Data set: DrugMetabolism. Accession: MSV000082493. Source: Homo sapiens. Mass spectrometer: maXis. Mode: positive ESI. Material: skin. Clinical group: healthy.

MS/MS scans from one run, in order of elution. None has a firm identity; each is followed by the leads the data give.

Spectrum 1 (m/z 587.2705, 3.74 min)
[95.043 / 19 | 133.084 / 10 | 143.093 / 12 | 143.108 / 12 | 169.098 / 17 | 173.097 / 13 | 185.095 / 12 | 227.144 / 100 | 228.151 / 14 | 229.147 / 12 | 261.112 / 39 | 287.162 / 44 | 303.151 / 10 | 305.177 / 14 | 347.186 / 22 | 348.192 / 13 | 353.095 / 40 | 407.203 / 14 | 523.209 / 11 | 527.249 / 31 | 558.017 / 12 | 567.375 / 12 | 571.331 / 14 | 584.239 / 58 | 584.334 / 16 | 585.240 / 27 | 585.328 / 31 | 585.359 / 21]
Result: Best ion formula, uncertain: C28H43O13+. This ion alone may not settle the call.

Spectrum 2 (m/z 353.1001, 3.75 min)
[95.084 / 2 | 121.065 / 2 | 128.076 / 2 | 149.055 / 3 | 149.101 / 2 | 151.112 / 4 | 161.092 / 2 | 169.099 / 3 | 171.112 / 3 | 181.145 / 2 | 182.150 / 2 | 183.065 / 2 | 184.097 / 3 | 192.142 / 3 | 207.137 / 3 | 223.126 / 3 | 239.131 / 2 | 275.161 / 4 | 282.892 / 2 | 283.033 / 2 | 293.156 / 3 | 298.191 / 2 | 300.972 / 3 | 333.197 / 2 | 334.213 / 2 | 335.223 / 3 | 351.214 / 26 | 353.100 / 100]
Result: Best ion formula, uncertain: C18H18NaO6+. This ion alone may not settle the call.

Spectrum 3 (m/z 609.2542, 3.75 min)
[102.062 / 2 | 149.092 / 3 "C8H14NaO+" | 188.101 / 2 | 223.092 / 2 "C10H16NaO4+" | 227.142 / 4 "C16H19O+" | 261.110 / 3 | 295.185 / 2 | 297.129 / 2 | 309.146 / 3 | 323.150 / 3 | 337.104 / 4 | 337.204 / 3 | 347.163 / 2 "C14H28NaO8+" | 353.102 / 3 | 369.100 / 3 | 369.156 / 3 | 415.257 / 2 | 429.188 / 4 "C22H30NaO7+" | 489.217 / 7 | 490.204 / 2 | 495.221 / 2 | 549.229 / 21 | 550.235 / 8 | 605.338 / 2 | 606.332 / 3 | 607.314 / 7 | 607.355 / 11 | 609.251 / 100 "C28H42NaO13+ (precursor)"]
Result: Best ion formula, uncertain: C28H42NaO13+. This scan alone may not settle the call. Estimated probability 0.77.

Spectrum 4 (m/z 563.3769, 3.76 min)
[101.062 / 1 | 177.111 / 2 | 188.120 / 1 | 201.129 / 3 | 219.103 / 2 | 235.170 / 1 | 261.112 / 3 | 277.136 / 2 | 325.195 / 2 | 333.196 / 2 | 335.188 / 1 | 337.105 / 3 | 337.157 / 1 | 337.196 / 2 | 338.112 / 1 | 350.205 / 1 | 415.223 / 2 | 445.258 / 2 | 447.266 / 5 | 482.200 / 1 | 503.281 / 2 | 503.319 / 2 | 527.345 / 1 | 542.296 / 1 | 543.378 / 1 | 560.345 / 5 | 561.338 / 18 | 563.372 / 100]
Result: Best ion formula, uncertain: C27H56NaO10+. This ion alone may not settle the call.

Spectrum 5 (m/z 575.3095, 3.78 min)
[171.099 / 14 "C9H15O3+" | 189.110 / 12 "C9H17O4+" | 213.109 / 12 "C11H17O4+" | 227.128 / 75 "C12H19O4+" | 228.130 / 17 | 261.110 / 49 "C15H17O4+" | 335.092 / 12 "C13H19O10+" | 335.178 / 36 | 335.216 / 15 "C20H31O4+" | 337.105 / 100 | 337.239 / 16 | 338.109 / 30 | 365.138 / 26 "C15H25O10+" | 369.190 / 26 "C19H29O7+" | 370.198 / 11 | 383.208 / 17 "C20H31O7+" | 387.203 / 35 "C19H31O8+" | 397.223 / 12 "C21H33O7+" | 398.231 / 11 | 401.216 / 30 "C20H33O8+" | 402.224 / 11 | 415.229 / 19 "C21H35O8+" | 419.241 / 12 | 463.267 / 12 "C26H39O7+" | 539.302 / 20 | 557.298 / 25 "C28H45O11+ (H2O lost)" | 558.296 / 11 | 559.324 / 11]
Result: The ion is C28H47O12+. This scan alone may not settle the call. Estimated probability 0.93.

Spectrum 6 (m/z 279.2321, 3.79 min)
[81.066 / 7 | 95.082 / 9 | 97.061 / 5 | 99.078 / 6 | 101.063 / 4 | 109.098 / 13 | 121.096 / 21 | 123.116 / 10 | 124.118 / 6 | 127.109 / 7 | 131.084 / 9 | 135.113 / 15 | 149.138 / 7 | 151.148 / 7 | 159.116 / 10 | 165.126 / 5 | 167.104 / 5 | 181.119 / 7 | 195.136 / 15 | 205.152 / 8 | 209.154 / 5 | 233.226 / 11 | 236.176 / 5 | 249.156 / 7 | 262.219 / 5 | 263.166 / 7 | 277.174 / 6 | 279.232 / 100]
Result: The ion is C18H31O2+.

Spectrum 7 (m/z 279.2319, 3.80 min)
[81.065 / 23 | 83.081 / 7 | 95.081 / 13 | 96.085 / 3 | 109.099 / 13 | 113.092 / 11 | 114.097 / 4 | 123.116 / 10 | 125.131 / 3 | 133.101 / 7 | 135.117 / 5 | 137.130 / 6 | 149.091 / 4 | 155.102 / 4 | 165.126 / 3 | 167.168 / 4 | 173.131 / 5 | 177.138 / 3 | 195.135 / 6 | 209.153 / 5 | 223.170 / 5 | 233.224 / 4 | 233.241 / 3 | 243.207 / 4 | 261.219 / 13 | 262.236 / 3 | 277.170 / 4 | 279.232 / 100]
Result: The ion is C18H31O2+.

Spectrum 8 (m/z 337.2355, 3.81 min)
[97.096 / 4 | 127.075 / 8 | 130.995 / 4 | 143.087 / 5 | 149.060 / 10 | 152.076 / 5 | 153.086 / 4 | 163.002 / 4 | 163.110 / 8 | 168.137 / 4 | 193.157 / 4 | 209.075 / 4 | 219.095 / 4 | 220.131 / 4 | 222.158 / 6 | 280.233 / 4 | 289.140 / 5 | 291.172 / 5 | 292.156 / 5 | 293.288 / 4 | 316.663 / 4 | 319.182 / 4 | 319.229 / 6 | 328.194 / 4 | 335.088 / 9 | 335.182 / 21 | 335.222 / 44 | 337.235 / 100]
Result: Best ion formula, uncertain: C18H34NaO4+. This ion alone may not settle the call.

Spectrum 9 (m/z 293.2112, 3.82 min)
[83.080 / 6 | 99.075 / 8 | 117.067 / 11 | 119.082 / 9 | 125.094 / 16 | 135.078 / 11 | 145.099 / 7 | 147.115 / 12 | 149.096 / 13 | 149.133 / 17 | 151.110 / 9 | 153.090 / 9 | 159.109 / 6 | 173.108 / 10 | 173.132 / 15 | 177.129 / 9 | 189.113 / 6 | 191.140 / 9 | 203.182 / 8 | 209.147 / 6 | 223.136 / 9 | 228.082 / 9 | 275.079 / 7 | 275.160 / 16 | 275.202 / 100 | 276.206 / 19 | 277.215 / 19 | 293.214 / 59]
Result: Fragments with one fitting formula: 149.133 C11H17+.

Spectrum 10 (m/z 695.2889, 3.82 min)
[211.148 / 2 "C16H19+" | 253.152 / 3 "C16H22NaO+" | 261.106 / 2 "C13H18NaO4+" | 279.241 / 2 | 316.294 / 2 | 337.228 / 1 | 357.205 / 2 | 367.185 / 1 | 370.229 / 2 | 378.190 / 2 | 379.174 / 2 "C20H27O7+" | 379.211 / 3 | 382.193 / 2 | 385.190 / 2 | 395.191 / 2 "C17H31O10+" | 419.222 / 2 | 515.225 / 2 | 563.350 / 2 | 575.243 / 8 | 576.248 / 6 | 635.269 / 16 | 635.363 / 1 | 636.274 / 13 | 691.415 / 2 | 692.441 / 3 | 693.313 / 3 | 693.364 / 6 | 695.288 / 100 "C32H48NaO15+ (precursor)"]
Result: Best ion formula, uncertain: C32H48NaO15+. Estimated probability 0.61.

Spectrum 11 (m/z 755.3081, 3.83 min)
[81.029 / 1 "C3H6NaO+" | 195.116 / 3 "C15H15+" | 237.154 / 1 | 243.161 / 1 | 253.161 / 2 "C11H25O6+" | 254.161 / 1 | 313.173 / 1 "C18H26NaO3+" | 316.283 / 1 | 414.243 / 1 | 431.242 / 1 | 455.200 / 1 "C24H32NaO7+" | 515.225 / 2 | 575.241 / 2 "C28H40NaO11+" | 576.255 / 2 | 578.260 / 1 | 635.266 / 6 | 636.273 / 2 | 695.287 / 16 | 696.293 / 7 | 697.298 / 1 | 751.426 / 2 | 751.472 / 2 | 752.430 / 1 | 752.487 / 2 | 753.340 / 1 | 753.443 / 3 | 753.499 / 5 | 755.310 / 100 "C34H52NaO17+ (precursor)"]
Result: Best ion formula, uncertain: C34H52NaO17+. Estimated probability 0.66.

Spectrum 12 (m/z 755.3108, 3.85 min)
[167.078 / 1 | 195.116 / 3 "C15H15+" | 199.111 / 1 "C14H15O+" | 213.126 / 1 "C15H17O+" | 253.161 / 2 "C11H25O6+" | 313.143 / 1 "C19H21O4+" | 313.178 / 3 | 314.185 / 1 | 316.289 / 1 | 439.209 / 1 | 439.255 / 1 | 455.204 / 2 | 515.229 / 2 | 515.269 / 1 | 575.246 / 3 | 576.252 / 2 | 635.263 / 7 | 636.270 / 4 | 637.284 / 1 | 695.289 / 21 | 695.373 / 1 | 696.289 / 9 | 697.296 / 2 | 736.423 / 1 | 739.381 / 1 | 752.439 / 2 | 753.494 / 5 | 755.310 / 100 "C34H52NaO17+ (precursor)"]
Result: Best ion formula, uncertain: C34H52NaO17+. Estimated probability 0.66.

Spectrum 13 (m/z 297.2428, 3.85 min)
[81.066 / 14 | 83.081 / 8 | 93.065 / 8 | 95.081 / 26 | 96.087 / 6 | 109.097 / 14 | 121.098 / 9 | 123.113 / 8 | 127.109 / 51 | 133.061 / 11 | 135.116 / 28 "C10H15+" | 139.072 / 10 | 147.115 / 9 "C11H15+" | 149.132 / 26 "C11H17+" | 151.146 / 9 "C11H19+" | 153.123 / 11 | 175.097 / 13 | 177.127 / 6 | 181.157 / 7 "C12H21O+" | 233.228 / 31 | 234.230 / 10 | 243.210 / 13 "C18H27+ (3 H2O lost)" | 261.221 / 66 "C18H29O+ (2 H2O lost)" | 262.224 / 9 | 277.220 / 8 | 279.231 / 100 "C18H31O2+ (H2O lost)" | 280.236 / 29 | 297.243 / 17 "C18H33O3+ (precursor)"]
Result: The ion is C18H33O3+. This scan alone may not settle the call. Estimated probability 0.97.

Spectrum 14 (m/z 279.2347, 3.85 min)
[81.066 / 19 | 83.081 / 8 | 95.081 / 12 | 96.085 / 8 | 109.099 / 15 | 119.083 / 6 "C9H11+" | 121.097 / 19 | 123.113 / 6 | 127.110 / 63 "C8H15O+" | 128.112 / 9 | 135.077 / 8 | 135.116 / 22 "C10H15+" | 145.098 / 7 | 149.095 / 11 "C10H13O+" | 149.127 / 7 | 153.125 / 6 "C10H17O+" | 163.111 / 9 "C11H15O+" | 167.142 / 8 "C11H19O+" | 173.133 / 9 | 219.205 / 7 | 223.169 / 8 "C14H23O2+ (C4H8 lost)" | 233.225 / 21 "C17H29+ (CH2O2 lost)" | 234.224 / 7 | 243.211 / 7 "C18H27+ (2 H2O lost)" | 261.222 / 47 "C18H29O+ (H2O lost)" | 262.227 / 7 | 277.176 / 30 | 279.231 / 100 "C18H31O2+ (precursor)"]
Result: The ion is C18H31O2+. This scan alone may not settle the call. Estimated probability 0.96.

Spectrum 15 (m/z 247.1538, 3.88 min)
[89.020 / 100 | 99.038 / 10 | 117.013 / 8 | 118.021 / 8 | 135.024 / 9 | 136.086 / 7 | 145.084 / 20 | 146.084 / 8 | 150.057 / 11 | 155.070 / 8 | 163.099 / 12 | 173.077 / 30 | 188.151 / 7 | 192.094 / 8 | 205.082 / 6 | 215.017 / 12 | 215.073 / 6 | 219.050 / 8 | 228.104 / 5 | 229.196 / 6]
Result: Best ion formula, uncertain: C12H23O5+. This scan alone may not settle the call. Much of the strong signal is not assigned to this ion.

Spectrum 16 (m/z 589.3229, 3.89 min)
[171.102 / 10 "C9H15O3+" | 189.111 / 9 "C9H17O4+" | 213.112 / 19 "C11H17O4+" | 227.128 / 77 "C12H19O4+" | 261.110 / 12 "C15H17O4+" | 337.113 / 13 "C13H21O10+" | 351.216 / 15 "C20H31O5+" | 379.210 / 13 "C21H31O6+" | 383.207 / 67 "C20H31O7+" | 385.217 / 10 "C20H33O7+" | 397.223 / 29 "C21H33O7+" | 401.217 / 100 "C20H33O8+" | 402.218 / 36 | 415.231 / 61 "C21H35O8+" | 416.230 / 11 | 535.288 / 13 "C29H43O9+ (3 H2O lost)" | 536.292 / 9 | 551.420 / 15 | 553.304 / 59 | 554.301 / 25 | 555.312 / 10 | 571.309 / 86 "C29H47O11+ (H2O lost)" | 572.316 / 44 | 586.337 / 16 | 586.453 / 11 | 587.286 / 16 | 587.344 / 21 | 587.382 / 31]
Result: Best ion formula, uncertain: C29H49O12+.

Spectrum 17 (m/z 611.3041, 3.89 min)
[125.055 / 3 "C5H10NaO2+" | 133.086 / 3 "C6H13O3+" | 137.096 / 2 "C9H13O+" | 213.111 / 4 "C11H17O4+" | 223.093 / 3 | 227.127 / 3 "C12H19O4+" | 269.137 / 2 | 285.022 / 4 | 291.195 / 2 "C18H27O3+" | 293.218 / 3 | 337.231 / 4 "C18H34NaO4+" | 338.121 / 3 | 365.137 / 12 "C13H26NaO10+" | 366.141 / 3 | 367.210 / 5 | 406.802 / 3 | 409.222 / 2 "C22H33O7+" | 423.202 / 9 "C22H31O8+" | 433.228 / 3 | 437.210 / 3 | 437.245 / 3 "C22H38NaO7+" | 452.191 / 3 | 608.316 / 4 | 608.382 / 4 | 609.246 / 6 | 609.324 / 5 | 609.351 / 7 | 611.306 / 100 "C29H48NaO12+ (precursor)"]
Result: Best ion formula, uncertain: C29H48NaO12+.

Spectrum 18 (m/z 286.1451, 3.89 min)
[95.082 / 3 | 116.071 / 4 "C5H10NO2+" | 129.020 / 3 | 135.043 / 12 "C8H7O2+" | 135.113 / 3 | 137.123 / 3 | 143.047 / 4 "C10H7O+" | 151.106 / 4 | 153.088 / 3 | 153.115 / 3 | 157.081 / 6 | 164.096 / 3 | 167.068 / 3 "C9H11O3+" | 167.103 / 10 | 199.114 / 4 | 201.053 / 51 "C12H9O3+ (C5H11N lost)" | 202.027 / 3 | 202.061 / 4 | 217.197 / 3 | 230.198 / 4 | 238.152 / 3 | 240.227 / 11 | 245.066 / 3 | 249.184 / 4 | 267.196 / 7 | 269.212 / 4 | 284.322 / 3 | 286.143 / 100 "C17H20NO3+ (precursor)"]
Result: Best ion formula, uncertain: C17H20NO3+. Estimated probability 0.86.

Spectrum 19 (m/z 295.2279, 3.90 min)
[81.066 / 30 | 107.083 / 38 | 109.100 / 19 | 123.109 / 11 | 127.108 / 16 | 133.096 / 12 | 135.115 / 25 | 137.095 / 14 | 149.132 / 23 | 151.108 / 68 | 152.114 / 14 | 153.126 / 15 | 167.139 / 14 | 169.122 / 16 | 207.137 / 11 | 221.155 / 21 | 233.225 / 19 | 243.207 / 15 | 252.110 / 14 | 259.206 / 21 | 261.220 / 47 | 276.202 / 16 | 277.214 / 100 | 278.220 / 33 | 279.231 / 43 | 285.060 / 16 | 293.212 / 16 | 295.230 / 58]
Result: Neutral losses: H2O to 277.214, 2 H2O to 259.206. Fragments with one fitting formula: 149.132 C11H17+.
